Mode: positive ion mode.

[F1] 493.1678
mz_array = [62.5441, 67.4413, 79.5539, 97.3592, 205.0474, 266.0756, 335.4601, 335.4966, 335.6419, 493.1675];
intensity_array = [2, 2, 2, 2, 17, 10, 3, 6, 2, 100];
ann = ["", "", "", "", "C9H10NaO4+", "C11H15NaO6+•", "", "", "", "C22H30NaO11+ (precursor)"]
Identity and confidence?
Ion formula probably C22H30NaO11+. (p = 0.70). Eluted at 3.2 min.

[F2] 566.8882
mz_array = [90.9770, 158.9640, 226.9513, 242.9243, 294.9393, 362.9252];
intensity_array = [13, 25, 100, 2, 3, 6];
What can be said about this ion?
Likely inorganic or metal-containing ion. (p = 0.80). Eluted at 1.8 min.

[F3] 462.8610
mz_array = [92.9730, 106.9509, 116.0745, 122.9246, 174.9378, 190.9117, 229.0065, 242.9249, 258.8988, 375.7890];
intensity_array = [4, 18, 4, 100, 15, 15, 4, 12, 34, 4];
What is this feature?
Likely inorganic or metal-containing ion. (p = 0.80). Eluted at 1.8 min.

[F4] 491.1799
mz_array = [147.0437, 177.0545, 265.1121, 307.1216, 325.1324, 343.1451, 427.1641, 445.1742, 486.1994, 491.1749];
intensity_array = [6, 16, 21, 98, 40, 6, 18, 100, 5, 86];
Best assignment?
Precursor loses CH2O2 to 445.1742, CH2O2 + H2O to 427.1641. Formula candidates: C23H33NaO8P+ 0.47. Eluted at 3.4 min.

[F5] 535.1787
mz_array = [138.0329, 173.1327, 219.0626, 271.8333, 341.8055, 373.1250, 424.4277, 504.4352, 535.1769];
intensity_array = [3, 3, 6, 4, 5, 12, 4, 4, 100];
ann = ["", "C13H17+", "C10H12NaO4+", "", "", "C18H22NaO7+", "", "", "C24H32NaO12+ (precursor)"]
Annotation?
Ion formula probably C24H32NaO12+. (p = 0.86). Eluted at 3.2 min.

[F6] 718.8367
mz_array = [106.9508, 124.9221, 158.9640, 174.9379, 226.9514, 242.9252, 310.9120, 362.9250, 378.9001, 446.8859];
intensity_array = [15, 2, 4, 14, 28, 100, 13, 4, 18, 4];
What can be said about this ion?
Probably not a sample metabolite as such: salt cluster ion, C10H10O20Na10K+. (p = 0.83). Eluted at 1.8 min.

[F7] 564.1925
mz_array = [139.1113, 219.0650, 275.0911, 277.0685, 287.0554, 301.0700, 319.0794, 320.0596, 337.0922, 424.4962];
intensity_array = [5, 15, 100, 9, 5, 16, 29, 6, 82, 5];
ann = ["C9H15O+", "C12H11O4+", "C15H15O5+", "", "C15H11O6+", "C16H13O6+", "", "", "C16H17O8+", ""]
Identity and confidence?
Likely formula C23H30O15 ([M+NH4]+, ion C23H34NO15+). (p = 0.72). Eluted at 2.3 min.

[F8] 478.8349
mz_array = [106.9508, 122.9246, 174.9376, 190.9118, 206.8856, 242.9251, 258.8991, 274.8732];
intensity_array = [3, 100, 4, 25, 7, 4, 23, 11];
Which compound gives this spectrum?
Likely inorganic or metal-containing ion. (p = 0.80). Eluted at 1.8 min.

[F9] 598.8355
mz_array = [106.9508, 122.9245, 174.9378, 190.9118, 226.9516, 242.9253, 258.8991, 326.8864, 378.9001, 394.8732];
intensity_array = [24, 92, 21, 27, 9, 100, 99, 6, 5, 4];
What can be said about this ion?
Likely inorganic or metal-containing ion. (p = 0.80). Eluted at 1.8 min.

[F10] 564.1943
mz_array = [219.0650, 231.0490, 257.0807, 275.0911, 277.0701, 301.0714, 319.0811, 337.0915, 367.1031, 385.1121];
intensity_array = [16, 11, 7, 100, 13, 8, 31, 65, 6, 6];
ann = ["C12H11O4+", "C9H11O7+", "C15H13O4+", "C15H15O5+", "C14H13O6+", "C16H13O6+", "", "C16H17O8+", "C17H19O9+", "C17H21O10+"]
What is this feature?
Likely formula C23H30O15 ([M+NH4]+, ion C23H34NO15+). (p = 0.73). Eluted at 1.9 min.

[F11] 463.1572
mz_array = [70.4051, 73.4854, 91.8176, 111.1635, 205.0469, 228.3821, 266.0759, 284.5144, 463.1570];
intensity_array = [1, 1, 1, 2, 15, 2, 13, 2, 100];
ann = ["", "", "", "", "C9H10NaO4+", "", "C11H15NaO6+•", "", "C21H28NaO10+ (precursor)"]
What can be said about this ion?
Ion formula probably C21H28NaO10+. (p = 0.88). Eluted at 3.1 min.

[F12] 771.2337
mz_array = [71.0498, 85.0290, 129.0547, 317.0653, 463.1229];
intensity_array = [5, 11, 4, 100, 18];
ann = ["C4H7O+", "C4H5O2+", "", "C16H13O7+", "C22H23O11+"]
Annotation?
Tentatively COc1cc(-c2oc3cc(OC4OC(COC5OC(C)C(O)C(O)C5O)C(O)C(O)C4O)cc(O)c3c(=O)c2OC2OC(C)C(O)C(O)C2O)ccc1O or a related isomer (C34H42O20, [M+H]+). (p = 0.52). Eluted at 4.1 min.

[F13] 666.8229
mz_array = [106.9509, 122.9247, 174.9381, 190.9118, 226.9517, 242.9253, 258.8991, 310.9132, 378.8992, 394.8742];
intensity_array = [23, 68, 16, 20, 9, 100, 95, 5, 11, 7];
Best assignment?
Likely inorganic or metal-containing ion. (p = 0.80). Eluted at 1.8 min.

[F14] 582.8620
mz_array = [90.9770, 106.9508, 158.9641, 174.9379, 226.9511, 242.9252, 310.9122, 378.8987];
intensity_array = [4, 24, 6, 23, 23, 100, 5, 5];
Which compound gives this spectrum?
Likely inorganic or metal-containing ion. (p = 0.80). Eluted at 1.8 min.

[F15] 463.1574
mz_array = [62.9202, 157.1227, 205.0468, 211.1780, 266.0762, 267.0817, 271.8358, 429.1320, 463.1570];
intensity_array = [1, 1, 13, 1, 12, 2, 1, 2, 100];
ann = ["", "C9H17O2+", "C9H10NaO4+", "", "C11H15NaO6+•", "", "", "", "C21H28NaO10+ (precursor)"]
What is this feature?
Tentatively COc1cc(C(O)C(CO)Oc2c(OC)cc(C(O)C(O)CO)cc2OC)ccc1O (C21H28O10, [M+Na]+). (p = 0.59). Eluted at 3.2 min.
Structure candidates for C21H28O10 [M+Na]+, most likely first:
COc1cc(C(O)C(CO)Oc2c(OC)cc(C(O)C(O)CO)cc2OC)ccc1O: 0.59
not listed: 0.41

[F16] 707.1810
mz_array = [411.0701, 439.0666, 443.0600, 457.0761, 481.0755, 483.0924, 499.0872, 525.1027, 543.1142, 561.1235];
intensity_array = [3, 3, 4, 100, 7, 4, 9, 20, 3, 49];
ann = ["", "", "C21H15O11+", "C22H17O11+", "C24H17O11+", "C24H19O11+", "C24H19O12+", "C26H21O12+", "", "C26H25O14+"]
What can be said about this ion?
Tentatively O=C(C=Cc1cc(O)c2c(c1)C(C(=O)OC1CC(O)(C(=O)O)CC(O)C1O)C(c1ccc(O)c(O)c1)O2)OC1CC(O)(C(=O)O)CC(O)C1O or a related isomer (C32H34O18, [M+H]+). This scan alone may not settle the call. (p = 0.51). Eluted at 4.2 min.
Structure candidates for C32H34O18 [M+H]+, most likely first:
O=C(C=Cc1ccc(O)c2c1C(C(=O)OC1CC(O)(C(=O)O)CC(O)C1O)C(c1ccc(O)c(O)c1)O2)OC1CC(O)(C(=O)O)CC(O)C1O: 0.06
O=C(C=Cc1cc(O)c2c(c1)C(c1ccc(O)c(O)c1)C(C(=O)OC1CC(O)(C(=O)O)CC(O)C1O)O2)OC1CC(O)(C(=O)O)CC(O)C1O: 0.04
O=C(C=Cc1cc(O)c2c(c1)C(C(=O)OC1CC(O)(C(=O)O)CC(O)C1O)C(c1ccc(O)c(O)c1)O2)OC1CC(O)(C(=O)O)CC(O)C1O: 0.04
not listed: 0.86

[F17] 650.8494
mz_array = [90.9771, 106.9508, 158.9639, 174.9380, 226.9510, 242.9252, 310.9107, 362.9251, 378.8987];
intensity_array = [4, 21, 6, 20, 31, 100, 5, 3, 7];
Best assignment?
Likely inorganic or metal-containing ion. (p = 0.80). Eluted at 1.8 min.

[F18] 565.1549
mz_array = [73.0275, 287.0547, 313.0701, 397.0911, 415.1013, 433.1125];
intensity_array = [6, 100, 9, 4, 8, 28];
ann = ["C3H5O2+", "C15H11O6+", "C17H13O6+", "", "C21H19O9+", "C21H21O10+"]
Annotation?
Tentatively Kaempferol 3-xylosyl-(1->2)-rhamnoside, CC1OC(Oc2c(-c3ccc(O)cc3)oc3cc(O)cc(O)c3c2=O)C(OC2OCC(O)C(O)C2O)C(O)C1O or a related isomer (C26H28O14, [M+H]+). Class: Flavonoids. (p = 0.51). Eluted at 4.1 min.

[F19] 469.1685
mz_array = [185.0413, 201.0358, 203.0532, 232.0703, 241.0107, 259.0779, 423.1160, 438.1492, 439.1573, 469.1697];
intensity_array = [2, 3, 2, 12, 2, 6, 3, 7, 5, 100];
ann = ["C6H10NaO5+", "", "C6H12NaO6+", "C11H13NaO4+•", "", "C9H16NaO7+", "", "C19H27NaO10+•", "C19H28NaO10+ loss of CH2O", "C20H30NaO11+ (precursor)"]
What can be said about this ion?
Tentatively COc1cc(C=CCO)cc(OC)c1OC(CO)COC1OC(CO)C(O)C(O)C1O or a related isomer (C20H30O11, [M+Na]+). Class: Organooxygen compounds. (p = 0.60). Eluted at 3.5 min.
Structure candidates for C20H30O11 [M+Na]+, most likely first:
COc1cc(C=CCO)cc(OC)c1OC(CO)COC1OC(CO)C(O)C(O)C1O: 0.60
not listed: 0.40

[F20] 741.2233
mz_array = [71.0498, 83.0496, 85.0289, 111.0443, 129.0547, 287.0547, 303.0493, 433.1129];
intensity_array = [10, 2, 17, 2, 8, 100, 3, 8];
ann = ["C4H7O+", "", "C4H5O2+", "", "C6H9O3+", "C15H11O6+", "", "C21H21O10+"]
Identity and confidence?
Tentatively CC1OC(Oc2c(-c3ccc(O)cc3)oc3cc(OC4OC(CO)C(O)C(O)C4OC4OC(C)C(O)C(O)C4O)cc(O)c3c2=O)C(O)C(O)C1O or a related isomer (C33H40O19, [M+H]+). Class: Flavonoids. (p = 0.53). Eluted at 4.2 min.
Structure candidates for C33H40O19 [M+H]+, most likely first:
Kaempferol-3-Glucoside-2''-Rhamnoside-7-Rhamnoside, CC1OC(Oc2cc(O)c3c(=O)c(OC4OC(CO)C(O)C(O)C4OC4OC(C)C(O)C(O)C4O)c(-c4ccc(O)cc4)oc3c2)C(O)C(O)C1O: 0.16
CC1OC(Oc2cc(O)c3c(=O)c(OC4OC(C)C(O)C(O)C4OC4OC(CO)C(O)C(O)C4O)c(-c4ccc(O)cc4)oc3c2)C(O)C(O)C1O: 0.10
CC1OC(Oc2c(-c3ccc(O)cc3)oc3cc(OC4OC(CO)C(O)C(O)C4OC4OC(C)C(O)C(O)C4O)cc(O)c3c2=O)C(O)C(O)C1O: 0.09
CC1OC(Oc2cc(O)c3c(=O)c(OC4OC(C)C(OC5OC(CO)C(O)C(O)C5O)C(O)C4O)c(-c4ccc(O)cc4)oc3c2)C(O)C(O)C1O: 0.08
not listed: 0.57

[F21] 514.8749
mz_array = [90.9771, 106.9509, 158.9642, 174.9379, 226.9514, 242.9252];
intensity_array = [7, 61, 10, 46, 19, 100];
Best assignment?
Likely inorganic or metal-containing ion. (p = 0.80). Eluted at 1.8 min.

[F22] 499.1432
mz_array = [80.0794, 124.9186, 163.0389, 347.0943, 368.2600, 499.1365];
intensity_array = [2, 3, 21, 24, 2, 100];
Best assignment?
Formula candidates: C20H28NaO13+ 0.16. Eluted at 3.4 min.

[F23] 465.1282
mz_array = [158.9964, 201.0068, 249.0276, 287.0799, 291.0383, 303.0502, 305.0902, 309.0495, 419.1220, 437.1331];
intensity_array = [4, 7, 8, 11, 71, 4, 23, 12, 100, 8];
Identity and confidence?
Likely metal adduct ion. (p = 0.65). Eluted at 3.5 min.

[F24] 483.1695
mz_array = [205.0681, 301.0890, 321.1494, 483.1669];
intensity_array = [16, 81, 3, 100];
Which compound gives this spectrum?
Formula candidates: C24H27N4O5S+ 0.09. Eluted at 1.9 min.

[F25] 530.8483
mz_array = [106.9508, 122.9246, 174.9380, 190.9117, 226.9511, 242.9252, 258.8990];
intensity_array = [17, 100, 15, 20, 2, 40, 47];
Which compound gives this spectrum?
Likely inorganic or metal-containing ion. (p = 0.80). Eluted at 1.8 min.

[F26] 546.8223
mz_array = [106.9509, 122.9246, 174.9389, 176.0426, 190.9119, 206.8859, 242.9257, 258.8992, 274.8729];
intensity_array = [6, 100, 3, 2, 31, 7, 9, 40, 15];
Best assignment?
Likely inorganic or metal-containing ion. (p = 0.80). Eluted at 1.8 min.

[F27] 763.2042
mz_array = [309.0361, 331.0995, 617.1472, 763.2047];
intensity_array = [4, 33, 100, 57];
ann = ["C15H10NaO6+", "C12H20NaO9+", "C27H30NaO15+", "C33H40NaO19+ (precursor)"]
What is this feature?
Tentatively CC1OC(Oc2c(-c3ccc(O)cc3)oc3cc(OC4OC(CO)C(O)C(O)C4OC4OC(C)C(O)C(O)C4O)cc(O)c3c2=O)C(O)C(O)C1O or a related isomer (C33H40O19, [M+Na]+). Class: Flavonoids. (p = 0.52). Eluted at 4.1 min.
Structure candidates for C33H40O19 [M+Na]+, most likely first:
CC1OC(Oc2c(-c3ccc(O)cc3)oc3cc(OC4OC(CO)C(O)C(O)C4OC4OC(C)C(O)C(O)C4O)cc(O)c3c2=O)C(O)C(O)C1O: 0.32
Kaempferol-3-Glucoside-2''-Rhamnoside-7-Rhamnoside, CC1OC(Oc2cc(O)c3c(=O)c(OC4OC(CO)C(O)C(O)C4OC4OC(C)C(O)C(O)C4O)c(-c4ccc(O)cc4)oc3c2)C(O)C(O)C1O: 0.23
Kaempferol-3-O-robinoside-7-O-rhamnoside, CC1OC(OCC2OC(Oc3c(-c4ccc(O)cc4)oc4cc(OC5OC(C)C(O)C(O)C5O)cc(O)c4c3=O)C(O)C(O)C2O)C(O)C(O)C1O: 0.19
not listed: 0.26

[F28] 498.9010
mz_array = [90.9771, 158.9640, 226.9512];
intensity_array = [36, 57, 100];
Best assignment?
Probably not a sample metabolite as such: salt cluster ion, C7H3O10F6Na6+. (p = 0.96). Eluted at 1.8 min.

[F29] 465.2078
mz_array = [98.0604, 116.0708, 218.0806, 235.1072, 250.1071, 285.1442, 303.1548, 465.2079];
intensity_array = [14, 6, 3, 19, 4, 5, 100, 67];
ann = ["C5H8NO+", "C5H10NO2+", "", "C12H15N2O3+", "", "C13H21N2O5+", "C13H23N2O6+", "C19H33N2O11+ (precursor)"]
What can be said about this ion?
Tentatively COC1=C(NC(CCC(N)=O)COC2OC(CO)C(O)C(O)C2O)CC(O)(CO)CC1=O or a related isomer (C19H32N2O11, [M+H]+). (p = 0.51). Eluted at 1.9 min.
Structure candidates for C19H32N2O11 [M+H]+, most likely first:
COC1=C(NC(CCC(N)=O)COC2OC(CO)C(O)C(O)C2O)CC(O)(CO)CC1=O: 0.38
COC1=C(NC(CCC(N)=O)COC2C(CO)OC(O)C(O)C2O)CC(O)(CO)CC1=O: 0.18
COC1=C(NC(CO)CCC(N)=O)CC(CO)(OC2C(CO)OC(O)C(O)C2O)CC1=O: 0.03
not listed: 0.41

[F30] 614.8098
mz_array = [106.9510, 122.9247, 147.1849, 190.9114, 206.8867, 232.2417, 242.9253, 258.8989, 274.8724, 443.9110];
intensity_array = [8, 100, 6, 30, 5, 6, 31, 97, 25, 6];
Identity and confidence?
Likely inorganic or metal-containing ion. (p = 0.80). Eluted at 1.8 min.

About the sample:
Source: Amelanchier arborea
Mass spectrometer: Orbitrap Fusion
Sample: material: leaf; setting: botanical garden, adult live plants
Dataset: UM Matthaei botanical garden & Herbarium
Tags: Plant peptides
Accession: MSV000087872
